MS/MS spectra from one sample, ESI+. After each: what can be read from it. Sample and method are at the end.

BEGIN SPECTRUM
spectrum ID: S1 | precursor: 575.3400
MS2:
125.0949 374 [C8H13O+]
171.1027 255 [C9H15O3+]
189.1121 464 [C9H17O4+]
227.1271 455 [C12H19O4+]
228.1292 124
245.1366 251 [C12H21O5+]
261.1079 555
337.1035 999
338.1082 162
365.1352 311
369.2274 279 [C20H33O6+]
387.2369 387 [C20H35O7+ loss of C9H16O4]
415.2317 197 [C21H35O8+ loss of C8H16O3]
557.3320 120 [C29H49O10+ loss of H2O]
END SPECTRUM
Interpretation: Ion formula probably C29H51O11+. Confidence 0.72. Retention 5.7 min.

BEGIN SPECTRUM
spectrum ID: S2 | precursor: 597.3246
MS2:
125.0863 35
211.0933 63 [C9H16NaO4+]
227.1265 65
279.1108 33 [C11H19O8+]
337.1055 35
371.2111 58 [C19H31O7+]
373.1496 35
407.0522 78
409.0591 41
409.2200 192
410.2270 32
437.2126 98 [C21H34NaO8+ loss of C8H16O3]
595.3387 252
597.3221 999 [C29H50NaO11+ precursor]
END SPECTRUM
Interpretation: The ion is C29H50NaO11+. Class: Glycerolipids. This scan alone may not settle the call. Confidence 0.95. Retention 5.7 min.

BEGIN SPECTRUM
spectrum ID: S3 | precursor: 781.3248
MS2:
279.1729 49
339.1930 52
365.1087 51
437.1927 999 [C24H30NaO6+]
438.1962 350
439.1952 50
601.2585 41 [C30H42NaO11+ loss of C6H12O6]
661.2787 146
721.3013 284 [C34H50NaO15+ loss of C2H4O2]
722.3022 98
781.3227 740 [C36H54NaO17+ precursor]
END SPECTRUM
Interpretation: C36H54NaO17+; most likely C36H54O17 as [M+Na]+. No structure assigned. This scan alone may not settle the call. Confidence 0.80. Retention 5.8 min.

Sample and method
Sample origin: Homo sapiens
Instrument: maXis
Preparation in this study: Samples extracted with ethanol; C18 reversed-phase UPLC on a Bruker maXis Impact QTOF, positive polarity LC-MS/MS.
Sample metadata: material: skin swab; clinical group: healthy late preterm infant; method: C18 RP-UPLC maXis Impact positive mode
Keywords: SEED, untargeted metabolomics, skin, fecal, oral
